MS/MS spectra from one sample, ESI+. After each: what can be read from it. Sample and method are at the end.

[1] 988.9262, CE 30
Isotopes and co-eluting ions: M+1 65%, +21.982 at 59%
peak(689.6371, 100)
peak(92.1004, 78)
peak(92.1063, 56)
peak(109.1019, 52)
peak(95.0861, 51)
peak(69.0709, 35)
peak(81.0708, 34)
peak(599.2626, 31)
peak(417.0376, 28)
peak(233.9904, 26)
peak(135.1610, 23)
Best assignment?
Tentative composition C63H122NO6+. (p = 0.82). Retention time: 3.8 min.
Annotated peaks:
69.0709: C5H9+
81.0708: C6H9+
95.0861: C7H11+
109.1019: C8H13+
689.6371: C44H83NO4+•

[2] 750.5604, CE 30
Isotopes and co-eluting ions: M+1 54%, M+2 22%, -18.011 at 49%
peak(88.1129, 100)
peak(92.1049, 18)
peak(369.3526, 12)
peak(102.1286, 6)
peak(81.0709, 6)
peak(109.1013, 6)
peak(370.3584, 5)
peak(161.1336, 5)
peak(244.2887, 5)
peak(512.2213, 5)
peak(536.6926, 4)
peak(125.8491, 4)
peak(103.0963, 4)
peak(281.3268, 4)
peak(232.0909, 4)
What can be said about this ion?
By mass alone: 161.1336 C12H17+, 109.1013 C8H13+, 102.1286 C6H16N+, 88.1129 C5H14N+, 81.0709 C6H9+. Retention time: 3.8 min.

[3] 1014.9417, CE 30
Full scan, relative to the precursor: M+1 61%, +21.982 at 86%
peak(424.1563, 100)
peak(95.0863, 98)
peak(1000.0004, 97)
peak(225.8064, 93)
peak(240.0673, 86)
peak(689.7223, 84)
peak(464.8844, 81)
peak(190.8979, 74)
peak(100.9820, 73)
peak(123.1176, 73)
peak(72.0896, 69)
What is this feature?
Composition C65H124NO6+; not identified further. Some main peaks are unassigned, so the spectrum may be mixed. Retention time: 3.8 min.

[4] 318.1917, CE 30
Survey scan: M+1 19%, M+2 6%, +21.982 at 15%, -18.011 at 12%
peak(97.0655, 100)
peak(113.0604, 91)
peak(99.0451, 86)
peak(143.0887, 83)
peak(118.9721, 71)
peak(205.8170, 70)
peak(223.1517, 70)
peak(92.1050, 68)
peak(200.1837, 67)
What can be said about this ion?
Tentative composition C15H28NO6+. A better scan would help confirm this. Some main peaks are unassigned, so the spectrum may be mixed. Retention time: 3.8 min.

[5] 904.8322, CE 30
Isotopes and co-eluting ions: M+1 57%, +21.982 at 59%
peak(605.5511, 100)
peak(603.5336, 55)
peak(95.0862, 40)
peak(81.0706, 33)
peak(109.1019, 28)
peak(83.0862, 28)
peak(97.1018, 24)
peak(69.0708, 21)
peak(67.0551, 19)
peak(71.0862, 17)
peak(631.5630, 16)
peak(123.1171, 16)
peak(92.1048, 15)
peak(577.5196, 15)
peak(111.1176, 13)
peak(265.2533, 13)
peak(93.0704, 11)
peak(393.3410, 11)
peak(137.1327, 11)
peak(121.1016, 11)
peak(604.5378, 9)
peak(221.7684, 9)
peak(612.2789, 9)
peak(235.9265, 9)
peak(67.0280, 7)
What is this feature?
Composition C57H110NO6+; not identified further. Likely class: Glycerolipids. (p = 1.00). Retention time: 3.8 min.
Annotated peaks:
67.0551: C5H7+
69.0708: C5H9+
71.0862: C5H11+
81.0706: C6H9+
83.0862: C6H11+
93.0704: C7H9+
95.0862: C7H11+
97.1018: C7H13+
109.1019: C8H13+
111.1176: C8H15+
121.1016: C9H13+
123.1171: C9H15+
137.1327: C10H17+
265.2533: C18H33O+
393.3410: C28H43N+•

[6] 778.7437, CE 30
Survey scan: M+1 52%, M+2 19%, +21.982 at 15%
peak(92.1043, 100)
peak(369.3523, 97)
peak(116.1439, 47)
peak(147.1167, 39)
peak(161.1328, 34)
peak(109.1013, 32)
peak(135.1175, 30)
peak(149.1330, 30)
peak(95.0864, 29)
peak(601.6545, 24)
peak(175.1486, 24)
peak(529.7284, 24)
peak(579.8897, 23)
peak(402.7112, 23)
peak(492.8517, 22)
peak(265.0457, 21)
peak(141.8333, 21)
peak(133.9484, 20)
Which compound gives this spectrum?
Tentative composition C53H96NO2+. Likely class: Steroids and steroid derivatives. (p = 0.80). Retention time: 3.8 min.
Annotated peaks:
95.0864: C7H11+
109.1013: C8H13+
135.1175: C10H15+
149.1330: C11H17+
161.1328: C12H17+
175.1486: C13H19+
369.3523: C27H45+

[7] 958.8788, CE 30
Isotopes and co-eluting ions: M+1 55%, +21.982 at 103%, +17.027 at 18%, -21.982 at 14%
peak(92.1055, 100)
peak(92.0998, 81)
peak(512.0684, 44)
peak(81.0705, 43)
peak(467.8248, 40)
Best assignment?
Tentative composition C61H116NO6+. Some main peaks are unassigned, so the spectrum may be mixed. Retention time: 3.8 min.

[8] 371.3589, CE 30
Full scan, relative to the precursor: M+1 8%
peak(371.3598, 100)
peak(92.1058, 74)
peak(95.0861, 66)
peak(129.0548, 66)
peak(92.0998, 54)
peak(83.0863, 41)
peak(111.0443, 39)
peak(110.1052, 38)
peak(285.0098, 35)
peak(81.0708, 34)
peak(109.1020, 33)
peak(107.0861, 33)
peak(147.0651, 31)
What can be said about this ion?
Tentative composition C27H45+. What was isolated is the M+2 isotope of that ion. Retention time: 3.8 min.

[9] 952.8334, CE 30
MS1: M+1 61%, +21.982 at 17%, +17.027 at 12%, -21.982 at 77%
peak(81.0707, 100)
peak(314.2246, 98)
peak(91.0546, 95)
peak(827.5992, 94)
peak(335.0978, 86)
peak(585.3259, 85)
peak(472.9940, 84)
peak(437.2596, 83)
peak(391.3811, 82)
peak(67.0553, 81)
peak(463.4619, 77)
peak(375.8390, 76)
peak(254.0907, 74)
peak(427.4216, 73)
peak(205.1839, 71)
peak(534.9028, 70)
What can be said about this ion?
Tentative composition C61H110NO6+. Retention time: 3.8 min.

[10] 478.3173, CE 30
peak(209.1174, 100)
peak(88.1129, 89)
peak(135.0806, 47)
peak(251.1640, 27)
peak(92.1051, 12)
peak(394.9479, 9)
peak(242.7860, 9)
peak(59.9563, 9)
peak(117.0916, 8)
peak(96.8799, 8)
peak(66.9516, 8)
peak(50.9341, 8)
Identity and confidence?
Tentative composition C27H44NO6+. The call may need more than this one scan. The spectrum may be mixed. Retention time: 3.8 min.

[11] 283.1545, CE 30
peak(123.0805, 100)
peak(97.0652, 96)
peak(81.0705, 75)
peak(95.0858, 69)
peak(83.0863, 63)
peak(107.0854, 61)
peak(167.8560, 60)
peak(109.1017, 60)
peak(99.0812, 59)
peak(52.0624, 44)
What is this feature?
Tentative composition C15H23O5+. (p = 0.87) The spectrum may be mixed. Retention time: 3.8 min.
Annotated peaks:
81.0705: C6H9+
83.0863: C6H11+
95.0858: C7H11+
97.0652: C6H9O+
99.0812: C6H11O+
107.0854: C8H11+
109.1017: C8H13+
123.0805: C8H11O+

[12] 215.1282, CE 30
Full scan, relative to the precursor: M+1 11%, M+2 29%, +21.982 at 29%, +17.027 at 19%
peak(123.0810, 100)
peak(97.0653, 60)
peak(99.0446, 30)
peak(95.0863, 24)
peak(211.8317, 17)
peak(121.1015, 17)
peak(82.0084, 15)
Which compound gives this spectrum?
C11H19O4+; most likely C11H18O4 as [M+H]+. No structure assigned. (p = 0.87). Retention time: 3.8 min.
Annotated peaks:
95.0863: C7H11+
97.0653: C6H9O+
99.0446: C5H7O2+
121.1015: C9H13+ (loss of C2H6O4)
123.0810: C8H11O+ (loss of C3H8O3)

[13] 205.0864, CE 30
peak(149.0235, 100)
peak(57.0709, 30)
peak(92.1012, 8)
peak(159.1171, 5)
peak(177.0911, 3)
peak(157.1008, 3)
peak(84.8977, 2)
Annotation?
Tentative composition C12H13O3+. (p = 0.75) The spectrum may be mixed. Retention time: 3.8 min.
Annotated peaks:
57.0709: C4H9+
149.0235: C8H5O3+ (loss of C4H8)
Ranked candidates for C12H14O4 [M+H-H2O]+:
30% Diethyl phthalate, CCOC(=O)c1ccccc1C(=O)OCC
5% Monobutyl phthalate, CCCCOC(=O)c1ccccc1C(=O)O
65% something else

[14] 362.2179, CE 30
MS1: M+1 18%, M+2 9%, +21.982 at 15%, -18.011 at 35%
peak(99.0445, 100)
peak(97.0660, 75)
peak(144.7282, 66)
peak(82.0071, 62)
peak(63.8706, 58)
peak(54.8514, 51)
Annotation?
Tentative composition C17H32NO7+. A better scan would help confirm this. Some main peaks are unassigned, so the spectrum may be mixed. Retention time: 3.8 min.

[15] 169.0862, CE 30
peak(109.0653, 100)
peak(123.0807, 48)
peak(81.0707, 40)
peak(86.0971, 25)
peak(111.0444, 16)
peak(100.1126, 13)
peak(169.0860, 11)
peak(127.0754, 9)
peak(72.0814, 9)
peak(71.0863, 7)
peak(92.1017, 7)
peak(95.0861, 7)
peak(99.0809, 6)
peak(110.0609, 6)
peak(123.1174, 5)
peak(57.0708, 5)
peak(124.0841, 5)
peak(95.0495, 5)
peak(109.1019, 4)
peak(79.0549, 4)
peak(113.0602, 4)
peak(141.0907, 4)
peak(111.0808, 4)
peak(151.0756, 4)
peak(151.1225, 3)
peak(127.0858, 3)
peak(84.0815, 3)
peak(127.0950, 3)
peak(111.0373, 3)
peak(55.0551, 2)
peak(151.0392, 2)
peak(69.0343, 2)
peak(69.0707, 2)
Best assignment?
Losses from the precursor: CH2O2 to 123.0807, C2H4O2 to 109.0653. By mass alone: 110.0609 C6H8NO+, 109.0653 C7H9O+, 99.0809 C6H11O+, 95.0861 C7H11+, 81.0707 C6H9+, 71.0863 C5H11+, 57.0708 C4H9+. The spectrum may be mixed. Retention time: 3.8 min.

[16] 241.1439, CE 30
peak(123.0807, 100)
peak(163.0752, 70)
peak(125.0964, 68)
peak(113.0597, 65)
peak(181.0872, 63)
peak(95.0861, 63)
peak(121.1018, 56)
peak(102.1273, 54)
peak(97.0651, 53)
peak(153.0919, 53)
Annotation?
Tentative composition C13H21O4+. Another ion of the same compound would help confirm this. (p = 0.65) The spectrum may be mixed. Retention time: 3.8 min.
Annotated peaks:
95.0861: C7H11+
97.0651: C6H9O+
113.0597: C6H9O2+
121.1018: C9H13+
123.0807: C8H11O+
125.0964: C8H13O+
153.0919: C9H13O2+ (loss of C4H8O2)
181.0872: C10H13O3+ (loss of C3H8O)

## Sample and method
Sample origin: Homo sapiens
Acquired on: Thermo Q Exactive Orbitrap
Material: melanoma cells
Extract: methanol
Strain: A375
Method: positive ion mode, C18 reversed phase
Sample metadata: chromatography: Reversed phase; Phenomenex Kinetex C18 (30 x 2.1mm,1.7 um)
Dataset: Ranolazine induced metabolic rewiring improves melanoma responses to targeted therapy and immunotherapy - lipidomics
